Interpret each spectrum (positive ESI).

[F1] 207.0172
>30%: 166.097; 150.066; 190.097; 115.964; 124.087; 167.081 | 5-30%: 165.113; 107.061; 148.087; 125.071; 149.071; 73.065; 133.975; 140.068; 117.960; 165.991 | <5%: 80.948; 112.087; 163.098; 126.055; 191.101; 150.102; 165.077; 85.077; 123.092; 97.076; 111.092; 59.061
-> Likely inorganic or metal-containing ion. This scan alone may not settle the call. Observed at 495 s.

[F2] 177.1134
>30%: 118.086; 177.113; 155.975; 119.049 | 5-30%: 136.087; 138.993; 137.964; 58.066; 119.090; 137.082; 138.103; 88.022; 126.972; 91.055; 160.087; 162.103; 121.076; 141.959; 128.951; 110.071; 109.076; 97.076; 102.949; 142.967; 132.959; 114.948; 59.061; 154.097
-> Tentative composition C9H13N4+. This scan alone may not settle the call. Observed at 497 s.

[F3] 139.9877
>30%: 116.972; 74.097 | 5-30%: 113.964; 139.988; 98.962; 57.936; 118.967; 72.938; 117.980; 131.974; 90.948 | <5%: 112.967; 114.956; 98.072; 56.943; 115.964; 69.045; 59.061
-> Likely inorganic or metal-containing ion. Observed at 498 s.

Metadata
Sample origin: Homo sapiens
Mass spectrometer: Q Exactive
Study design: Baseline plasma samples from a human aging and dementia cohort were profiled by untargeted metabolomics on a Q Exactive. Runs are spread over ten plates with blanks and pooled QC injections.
Material: blood plasma
Title: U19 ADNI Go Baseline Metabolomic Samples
